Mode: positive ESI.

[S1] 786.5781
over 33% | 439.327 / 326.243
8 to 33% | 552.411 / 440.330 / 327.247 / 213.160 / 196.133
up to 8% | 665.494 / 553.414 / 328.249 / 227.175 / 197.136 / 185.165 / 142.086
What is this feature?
[M+H]+ of C43H75N7O6; a weak lead is CNC(C(=O)NC(C(=O)N(C)C(C(=O)N(C)C(C(=O)N(C)C(C(=O)N(C)C(C(=O)NCCc1ccccc1)C(C)C)C(C)C)C(C)C)C(C)C)C(C)C)C(C)C or something close to it. Eluted at 510 s.
Peak formulas, by exact mass: 213.160 C11H21N2O2+; 196.133 C11H18NO2+; 185.165 C10H21N2O+; 142.086 C7H12NO2+
Ranked candidates for C43H75N7O6 [M+H]+: CNC(C(=O)NC(C(=O)N(C)C(C(=O)N(C)C(C(=O)N(C)C(C(=O)N(C)C(C(=O)NCCc1ccccc1)C(C)C)C(C)C)C(C)C)C(C)C)C(C)C)C(C)C (0.33); CC(C)C(N)C(=O)N(C)C(C(=O)N(C)C(C(=O)N(C)C(C(=O)N(C)C(C(=O)N(C)C(C(=O)NCCc1ccccc1)C(C)C)C(C)C)C(C)C)C(C)C)C(C)C (in silico) (0.04); other (0.63)

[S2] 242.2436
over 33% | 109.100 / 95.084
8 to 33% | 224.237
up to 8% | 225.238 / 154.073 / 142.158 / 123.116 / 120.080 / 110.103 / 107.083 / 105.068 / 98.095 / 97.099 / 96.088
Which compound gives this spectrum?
Tentative formulas, best first: C15H32NO+ (score 0.28, explains 76%). Eluted at 521 s.

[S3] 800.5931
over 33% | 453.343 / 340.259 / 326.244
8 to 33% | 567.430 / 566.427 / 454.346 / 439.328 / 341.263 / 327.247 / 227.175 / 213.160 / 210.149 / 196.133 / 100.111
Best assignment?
C44H78N7O6+; most likely C44H77N7O6 as [M+H]+. No structure assigned. Eluted at 524 s.
Peak formulas, by exact mass: 213.160 C11H21N2O2+; 210.149 C12H20NO2+; 196.133 C11H18NO2+; 100.111 C6H14N+
Ranked candidates for C44H77N7O6 [M+H]+: Rhabdopeptide 5, CNC(CC(C)C)C(=O)N(C)C(C(=O)NC(C(=O)N(C)C(C(=O)N(C)C(C(=O)N(C)C(C(=O)NCCc1ccccc1)C(C)C)C(C)C)C(C)C)C(C)C)C(C)C (0.15); CNC(CC(C)C)C(=O)NC(C(=O)N(C)C(C(=O)N(C)C(C(=O)N(C)C(C(=O)N(C)C(C(=O)NCCc1ccccc1)C(C)C)C(C)C)C(C)C)C(C)C)C(C)C (0.05); CC(C)C(NC(=O)C(C(C)C)N(C)C)C(=O)N(C)C(C(=O)N(C)C(C(=O)N(C)C(C(=O)N(C)C(C(=O)NCCc1ccccc1)C(C)C)C(C)C)C(C)C)C(C)C (in silico) (0.05); other (0.75)

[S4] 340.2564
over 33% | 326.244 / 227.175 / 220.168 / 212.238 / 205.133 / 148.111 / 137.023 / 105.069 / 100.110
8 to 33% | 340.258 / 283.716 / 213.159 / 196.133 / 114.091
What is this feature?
By mass alone: 100.110 C6H14N+. Eluted at 526 s.

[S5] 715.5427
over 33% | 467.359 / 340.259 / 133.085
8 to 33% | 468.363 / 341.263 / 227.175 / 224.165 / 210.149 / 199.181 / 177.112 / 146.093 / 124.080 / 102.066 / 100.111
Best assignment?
Ion formula probably C40H71N6O5+. Eluted at 529 s.
Peak formulas, by exact mass: 227.175 C12H23N2O2+; 224.165 C13H22NO2+; 210.149 C12H20NO2+; 199.181 C11H23N2O+; 102.066 C3H8N3O+; 100.111 C6H14N+

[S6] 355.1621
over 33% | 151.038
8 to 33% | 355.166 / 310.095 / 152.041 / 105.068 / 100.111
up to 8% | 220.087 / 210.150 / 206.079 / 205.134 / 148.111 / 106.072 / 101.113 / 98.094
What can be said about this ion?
Ion formula probably C20H23N2O4+. Eluted at 530 s.
Peak formulas, by exact mass: 355.166 C20H23N2O4+ (precursor); 205.134 C12H17N2O+; 151.038 C8H7O3+; 148.111 C10H14N+; 105.068 C8H9+; 100.111 C6H14N+

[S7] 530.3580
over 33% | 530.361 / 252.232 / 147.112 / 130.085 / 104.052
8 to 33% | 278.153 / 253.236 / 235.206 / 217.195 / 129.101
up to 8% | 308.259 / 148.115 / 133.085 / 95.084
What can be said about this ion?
Ion formula probably C27H52N3O5S+. Eluted at 532 s.
Peak formulas, by exact mass: 530.361 C27H52N3O5S+ (precursor); 308.259 C19H34NO2+; 252.232 C16H30NO+; 235.206 C16H27O+; 147.112 C6H15N2O2+; 130.085 C6H12NO2+; 129.101 C6H13N2O+; 104.052 C4H10NS+; 95.084 C7H11+
Ranked candidates for C27H51N3O5S [M+H]+: CCCCCCC=CCCCCCC(O)CC(=O)NC(CCSC)C(=O)NC(CCCCN)C(=O)O (in silico) (0.19); other (0.81)

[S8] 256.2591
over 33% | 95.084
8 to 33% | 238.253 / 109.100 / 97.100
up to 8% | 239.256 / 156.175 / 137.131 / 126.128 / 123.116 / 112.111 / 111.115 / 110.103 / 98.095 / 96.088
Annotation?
Ion formula probably C16H34NO+. Another ion of the same compound would help confirm this. Eluted at 536 s.
Peak formulas, by exact mass: 238.253 C16H32N+ (loss of H2O); 123.116 C9H15+; 109.100 C8H13+; 98.095 C6H12N+; 97.100 C7H13+; 95.084 C7H11+

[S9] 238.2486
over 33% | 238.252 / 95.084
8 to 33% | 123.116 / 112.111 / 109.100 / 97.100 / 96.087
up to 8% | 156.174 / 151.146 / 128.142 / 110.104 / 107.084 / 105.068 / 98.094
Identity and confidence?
Ion formula probably C16H32N+. Eluted at 537 s.
Peak formulas, by exact mass: 238.252 C16H32N+ (precursor); 123.116 C9H15+; 112.111 C7H14N+; 109.100 C8H13+; 107.084 C8H11+; 98.094 C6H12N+; 97.100 C7H13+; 95.084 C7H11+

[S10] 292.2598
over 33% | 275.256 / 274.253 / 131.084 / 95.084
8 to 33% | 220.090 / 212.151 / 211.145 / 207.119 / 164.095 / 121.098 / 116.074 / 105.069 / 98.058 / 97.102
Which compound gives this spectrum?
Ion formula probably C19H34NO+. Much of the strong signal is not assigned to this ion. Eluted at 545 s.

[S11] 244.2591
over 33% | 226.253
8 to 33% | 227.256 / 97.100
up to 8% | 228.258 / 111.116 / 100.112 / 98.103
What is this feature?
C15H34NO+; most likely C15H33NO as [M+H]+. No structure assigned. This scan alone may not settle the call. Eluted at 548 s.
Peak formulas, by exact mass: 226.253 C15H32N+ (loss of H2O); 97.100 C7H13+

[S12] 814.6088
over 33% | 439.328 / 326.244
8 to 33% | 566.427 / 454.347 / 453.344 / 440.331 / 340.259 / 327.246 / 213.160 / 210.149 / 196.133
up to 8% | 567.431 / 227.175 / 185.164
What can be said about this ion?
Ion formula probably C45H80N7O6+. Eluted at 549 s.
Peak formulas, by exact mass: 227.175 C12H23N2O2+; 213.160 C11H21N2O2+; 210.149 C12H20NO2+; 196.133 C11H18NO2+; 185.164 C10H21N2O+

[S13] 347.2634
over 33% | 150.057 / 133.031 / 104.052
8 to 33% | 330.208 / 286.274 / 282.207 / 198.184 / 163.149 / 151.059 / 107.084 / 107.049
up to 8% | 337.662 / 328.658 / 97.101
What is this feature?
By mass alone: 97.101 C7H13+. Eluted at 550 s.

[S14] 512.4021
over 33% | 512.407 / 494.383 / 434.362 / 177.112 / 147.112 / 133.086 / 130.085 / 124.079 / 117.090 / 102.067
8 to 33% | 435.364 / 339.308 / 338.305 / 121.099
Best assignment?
C28H54N3O5+; most likely C28H53N3O5 as [M+H]+. No structure assigned. This scan alone may not settle the call. Eluted at 551 s.
Peak formulas, by exact mass: 512.407 C28H54N3O5+ (precursor); 434.362 C27H48NO3+ (loss of CH6N2O2); 338.305 C21H40NO2+; 147.112 C6H15N2O2+; 130.085 C6H12NO2+; 121.099 C9H13+; 117.090 C6H13O2+; 102.067 C3H8N3O+

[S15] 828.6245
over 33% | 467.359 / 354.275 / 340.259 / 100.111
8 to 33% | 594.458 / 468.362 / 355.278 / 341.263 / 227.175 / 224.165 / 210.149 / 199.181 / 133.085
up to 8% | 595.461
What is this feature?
Ion formula probably C46H82N7O6+. Eluted at 555 s.
Peak formulas, by exact mass: 227.175 C12H23N2O2+; 224.165 C13H22NO2+; 210.149 C12H20NO2+; 199.181 C11H23N2O+; 100.111 C6H14N+

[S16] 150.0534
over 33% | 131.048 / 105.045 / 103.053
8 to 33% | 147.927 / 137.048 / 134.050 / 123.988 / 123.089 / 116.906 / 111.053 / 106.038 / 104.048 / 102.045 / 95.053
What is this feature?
Ion formula probably C8H8NO2+. Much of the strong signal is not assigned to this ion. Eluted at 556 s.

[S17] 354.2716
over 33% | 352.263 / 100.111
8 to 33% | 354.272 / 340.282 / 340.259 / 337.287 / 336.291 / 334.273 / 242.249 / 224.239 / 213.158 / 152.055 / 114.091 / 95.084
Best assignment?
By mass alone: 100.111 C6H14N+. Eluted at 557 s.

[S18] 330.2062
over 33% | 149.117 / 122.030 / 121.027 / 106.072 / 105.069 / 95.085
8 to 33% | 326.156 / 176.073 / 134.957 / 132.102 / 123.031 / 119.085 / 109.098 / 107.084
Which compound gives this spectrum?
Ion formula probably C17H32NO3S+. Another ion of the same compound would help confirm this. Eluted at 557 s.
Peak formulas, by exact mass: 176.073 C7H14NO2S+; 149.117 C7H17O3+; 132.102 C6H14NO2+; 121.027 C7H5O2+; 119.085 C9H11+; 107.084 C8H11+; 105.069 C8H9+; 95.085 C7H11+

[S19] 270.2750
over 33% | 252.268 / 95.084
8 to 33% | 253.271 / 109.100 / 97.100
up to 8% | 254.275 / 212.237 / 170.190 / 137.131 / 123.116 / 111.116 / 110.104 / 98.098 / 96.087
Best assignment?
Ion formula probably C17H36NO+. This scan alone may not settle the call. Eluted at 563 s.
Peak formulas, by exact mass: 252.268 C17H34N+ (loss of H2O); 123.116 C9H15+; 109.100 C8H13+; 97.100 C7H13+; 95.084 C7H11+

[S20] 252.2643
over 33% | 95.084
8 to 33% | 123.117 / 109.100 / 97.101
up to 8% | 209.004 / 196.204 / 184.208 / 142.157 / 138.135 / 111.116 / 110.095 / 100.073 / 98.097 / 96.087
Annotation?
By mass alone: 142.157 C9H20N+. Tentative formulas, best first: C17H34N+ (score 0.40, explains 68%). Eluted at 564 s.

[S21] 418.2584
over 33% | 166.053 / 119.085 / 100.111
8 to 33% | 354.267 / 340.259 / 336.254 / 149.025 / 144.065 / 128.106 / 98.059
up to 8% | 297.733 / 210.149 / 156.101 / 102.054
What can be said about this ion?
By mass alone: 102.054 C4H8NO2+, 100.111 C6H14N+. Eluted at 571 s.

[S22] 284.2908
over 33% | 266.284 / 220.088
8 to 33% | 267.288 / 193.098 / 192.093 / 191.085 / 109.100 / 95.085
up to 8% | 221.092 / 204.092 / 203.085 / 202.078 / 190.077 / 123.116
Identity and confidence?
C18H38NO+; most likely C18H37NO as [M+H]+. No structure assigned. Eluted at 580 s.
Peak formulas, by exact mass: 266.284 C18H36N+ (loss of H2O); 123.116 C9H15+; 109.100 C8H13+; 95.085 C7H11+

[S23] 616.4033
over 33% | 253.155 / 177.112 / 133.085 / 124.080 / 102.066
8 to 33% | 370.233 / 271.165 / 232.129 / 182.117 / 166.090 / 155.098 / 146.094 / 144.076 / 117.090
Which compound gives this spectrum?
Ion formula probably C33H54N5O6+. This scan alone may not settle the call. Eluted at 583 s.
Peak formulas, by exact mass: 182.117 C10H16NO2+; 144.076 C5H10N3O2+; 117.090 C6H13O2+; 102.066 C3H8N3O+
Ranked candidates for C33H53N5O6 [M+H]+: CC(C)CC1NC(=O)C(Cc2ccc(O)cc2)NC(=O)C(CC(C)C)NC(=O)C(CC(C)C)NC(=O)C(CC(C)C)NC1=O (0.12); other (0.88)

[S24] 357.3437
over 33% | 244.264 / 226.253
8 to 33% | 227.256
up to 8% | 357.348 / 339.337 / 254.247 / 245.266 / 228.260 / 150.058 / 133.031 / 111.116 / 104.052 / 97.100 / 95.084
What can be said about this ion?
Ion formula probably C21H45N2O2+. Eluted at 585 s.
Peak formulas, by exact mass: 357.348 C21H45N2O2+ (precursor); 254.247 C16H32NO+; 244.264 C15H34NO+; 226.253 C15H32N+; 97.100 C7H13+

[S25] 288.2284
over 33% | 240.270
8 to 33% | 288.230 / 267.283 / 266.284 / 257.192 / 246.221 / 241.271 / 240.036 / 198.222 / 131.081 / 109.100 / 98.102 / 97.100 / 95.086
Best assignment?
Ion formula probably C19H30NO+. Another ion of the same compound would help confirm this. Much of the strong signal is not assigned to this ion. Eluted at 587 s.

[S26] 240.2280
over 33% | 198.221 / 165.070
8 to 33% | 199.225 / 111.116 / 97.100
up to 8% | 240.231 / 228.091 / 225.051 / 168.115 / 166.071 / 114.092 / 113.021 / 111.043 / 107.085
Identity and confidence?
Ion formula probably C15H30NO+. This scan alone may not settle the call. Eluted at 595 s.
Peak formulas, by exact mass: 240.231 C15H30NO+ (precursor); 198.221 C13H28N+ (loss of C2H2O); 111.116 C8H15+; 107.085 C8H11+; 97.100 C7H13+

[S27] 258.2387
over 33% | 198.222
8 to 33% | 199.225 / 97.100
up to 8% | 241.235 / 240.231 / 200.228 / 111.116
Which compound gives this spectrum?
Ion formula probably C15H32NO2+. Another ion of the same compound would help confirm this. Eluted at 596 s.
Peak formulas, by exact mass: 240.231 C15H30NO+ (loss of H2O); 198.222 C13H28N+ (loss of C2H4O2); 97.100 C7H13+

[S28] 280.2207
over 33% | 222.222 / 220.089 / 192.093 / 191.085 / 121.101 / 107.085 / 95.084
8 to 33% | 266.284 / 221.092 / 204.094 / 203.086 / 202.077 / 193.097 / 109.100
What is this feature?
Ion formula probably C15H31NNaO2+. Another ion of the same compound would help confirm this. Much of the strong signal is not assigned to this ion. Eluted at 597 s.

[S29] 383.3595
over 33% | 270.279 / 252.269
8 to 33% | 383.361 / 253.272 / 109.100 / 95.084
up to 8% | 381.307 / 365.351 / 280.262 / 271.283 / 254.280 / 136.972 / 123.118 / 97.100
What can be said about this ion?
Tentative formulas, best first: C23H47N2O2+ (score 0.86, explains 83%). The first would be C23H46N2O2 as [M+H]+. If C23H47N2O2+: assigned ions: 365.351 C23H45N2O+, 280.262 C18H34NO+, 270.279 C17H36NO+, 252.269 C17H34N+, 109.100 C8H13+, 97.100 C7H13+, 95.084 C7H11+. Eluted at 602 s.

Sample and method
Sample origin: Photorhabdus or Xenorhabdus
Acquired on: impact
Preparation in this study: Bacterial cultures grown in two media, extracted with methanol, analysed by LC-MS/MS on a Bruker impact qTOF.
Run details: material: bacterial culture extract; extract: methanol; method: Bruker impact qTOF LC-MS/MS
Project: PhotoXeno Thai screen
